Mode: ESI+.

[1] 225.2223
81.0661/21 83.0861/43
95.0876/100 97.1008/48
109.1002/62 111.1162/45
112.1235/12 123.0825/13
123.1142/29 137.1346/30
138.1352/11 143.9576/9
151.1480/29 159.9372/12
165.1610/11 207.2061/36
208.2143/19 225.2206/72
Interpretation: Ion formula C15H29O+; adduct and structure open. This scan alone may not settle the call. tR 437 s.

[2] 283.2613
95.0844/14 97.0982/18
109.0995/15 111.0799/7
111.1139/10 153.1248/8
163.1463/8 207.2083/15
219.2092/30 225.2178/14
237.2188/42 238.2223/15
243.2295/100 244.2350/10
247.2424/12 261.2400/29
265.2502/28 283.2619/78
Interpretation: Ion formula C18H35O2+; adduct and structure open. Class: Fatty Acyls. (p = 1.00). tR 436 s.
Assigned peaks: 95.0844 = C7H11+ | 109.0995 = C8H13+ | 111.0799 = C7H11O+ | 207.2083 = C15H27+ | 219.2092 = C16H27+ | 237.2188 = C16H29O+ | 243.2295 = C15H31O2+ | 247.2424 = C18H31+ | 265.2502 = C18H33O+ | 283.2619 = C18H35O2+ (precursor)

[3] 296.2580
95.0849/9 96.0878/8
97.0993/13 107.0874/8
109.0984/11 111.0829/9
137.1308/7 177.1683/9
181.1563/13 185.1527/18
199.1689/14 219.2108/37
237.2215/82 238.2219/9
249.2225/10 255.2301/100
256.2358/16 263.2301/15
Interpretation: Ion formula probably C18H34NO2+. This scan alone may not settle the call. (p = 0.82). tR 434 s.
Assigned peaks: 95.0849 = C7H11+ | 137.1308 = C10H17+ | 185.1527 = C11H21O2+ | 199.1689 = C12H23O2+ | 219.2108 = C16H27+ | 237.2215 = C16H29O+ | 255.2301 = C16H31O2+

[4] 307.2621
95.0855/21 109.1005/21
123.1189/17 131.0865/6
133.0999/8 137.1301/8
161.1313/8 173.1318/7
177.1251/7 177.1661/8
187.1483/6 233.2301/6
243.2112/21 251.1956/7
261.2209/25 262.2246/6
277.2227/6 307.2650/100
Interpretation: Losses from the precursor: C2H6O to 261.2209. Ranked ion formulas (unconfirmed): C20H35O2+ 0.69. If right, neutral C20H34O2, [M+H]+. Under C20H35O2+: main product ions: 261.2209 C18H29O+, 243.2112 C18H27+, 177.1251 C12H17O+, 161.1313 C12H17+, 133.0999 C10H13+, 109.1005 C8H13+, 95.0855 C7H11+. tR 429 s.

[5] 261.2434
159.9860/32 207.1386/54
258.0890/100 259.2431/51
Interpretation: Ion formula probably C15H33O3+. This scan alone may not settle the call. tR 439 s.

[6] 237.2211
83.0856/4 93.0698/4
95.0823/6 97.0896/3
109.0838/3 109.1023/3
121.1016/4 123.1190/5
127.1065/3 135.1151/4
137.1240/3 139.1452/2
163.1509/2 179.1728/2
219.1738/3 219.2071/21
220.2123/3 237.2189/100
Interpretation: Ion formula C16H29O+; adduct and structure open. tR 434 s.

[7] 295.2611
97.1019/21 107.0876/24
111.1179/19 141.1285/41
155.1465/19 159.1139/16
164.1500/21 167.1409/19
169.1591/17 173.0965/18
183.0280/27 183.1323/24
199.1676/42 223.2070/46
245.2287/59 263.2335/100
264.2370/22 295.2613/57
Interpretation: Ion formula probably C19H35O2+. tR 424 s.

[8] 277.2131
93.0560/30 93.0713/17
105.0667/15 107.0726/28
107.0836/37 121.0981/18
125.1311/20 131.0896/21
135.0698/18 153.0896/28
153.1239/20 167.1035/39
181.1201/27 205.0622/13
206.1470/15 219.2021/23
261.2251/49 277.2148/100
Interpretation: Ion formula probably C16H30NaO2+. This scan alone may not settle the call. tR 436 s.

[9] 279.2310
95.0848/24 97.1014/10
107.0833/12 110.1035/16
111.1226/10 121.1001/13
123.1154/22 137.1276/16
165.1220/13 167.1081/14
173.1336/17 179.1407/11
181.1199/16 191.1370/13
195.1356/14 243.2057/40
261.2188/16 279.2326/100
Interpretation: Ion formula C18H31O2+; adduct and structure open. tR 425 s.

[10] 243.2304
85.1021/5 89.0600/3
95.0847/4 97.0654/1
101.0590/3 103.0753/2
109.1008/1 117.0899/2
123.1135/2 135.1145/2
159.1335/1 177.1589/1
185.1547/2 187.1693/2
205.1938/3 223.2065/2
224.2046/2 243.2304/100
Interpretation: Ion formula C15H31O2+; adduct and structure open. tR 436 s.

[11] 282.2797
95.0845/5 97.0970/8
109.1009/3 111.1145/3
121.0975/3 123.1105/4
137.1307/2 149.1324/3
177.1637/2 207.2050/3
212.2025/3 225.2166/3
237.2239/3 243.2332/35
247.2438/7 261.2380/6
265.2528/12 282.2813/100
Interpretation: Losses from the precursor: NH3 to 265.2528. Small ions: 109.1009 C8H13+. tR 437 s.

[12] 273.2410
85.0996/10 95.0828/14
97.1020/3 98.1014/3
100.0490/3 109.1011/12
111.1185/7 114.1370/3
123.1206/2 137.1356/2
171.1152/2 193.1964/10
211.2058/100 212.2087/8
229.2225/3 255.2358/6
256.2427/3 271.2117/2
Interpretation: Ion formula C16H33O3+; adduct and structure open. This scan alone may not settle the call. (p = 0.93). tR 425 s.
Assigned peaks: 85.0996 = C6H13+ | 109.1011 = C8H13+ | 211.2058 = C14H27O+
Possible structures for C16H32O3 [M+H]+ (probability): hydroxyhexadecanoate, CCCCCCCCCCCCCCC(O)C(=O)O (22%) | 10-(1,3-dioxolan-2-yl)-4-ethyl-8-methyldecan-1-ol, CCC(CCCO)CCCC(C)CCC1OCCO1 (6%) | Jalapinolic acid, CCCCCC(O)CCCCCCCCCC(=O)O (4%) | other (68%)

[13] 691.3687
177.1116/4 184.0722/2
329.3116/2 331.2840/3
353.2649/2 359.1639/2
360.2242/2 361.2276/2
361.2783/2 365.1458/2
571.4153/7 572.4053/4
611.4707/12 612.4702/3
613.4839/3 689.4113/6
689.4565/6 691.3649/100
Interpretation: Ion formula probably C35H56NaO12+. This scan alone may not settle the call. tR 434 s.

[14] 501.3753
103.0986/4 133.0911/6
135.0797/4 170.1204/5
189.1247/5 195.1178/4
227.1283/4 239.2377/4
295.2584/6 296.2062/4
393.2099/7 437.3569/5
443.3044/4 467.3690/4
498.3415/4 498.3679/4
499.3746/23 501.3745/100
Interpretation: Losses from the precursor: CH2O2 + H2O to 437.3569. Small ions: 103.0986 C3H11N4+. tR 428 s.

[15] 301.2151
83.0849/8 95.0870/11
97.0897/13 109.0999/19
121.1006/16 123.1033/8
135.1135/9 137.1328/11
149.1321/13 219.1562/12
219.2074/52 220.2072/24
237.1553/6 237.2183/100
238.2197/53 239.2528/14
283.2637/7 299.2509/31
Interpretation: Ion formula probably C20H29O2+. Some main peaks are unassigned, so the spectrum may be mixed. tR 438 s.

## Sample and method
Organism or sample type: Homo sapiens
Mass spectrometer: maXis
Preparation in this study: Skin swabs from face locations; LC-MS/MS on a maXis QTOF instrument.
Sample metadata: time: end of washout, week 4; treatment: no cleanser (washout, water only); material: facial skin swab
Study: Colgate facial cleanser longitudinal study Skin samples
Tags: Facial cleanser, skin, temporal
MassIVE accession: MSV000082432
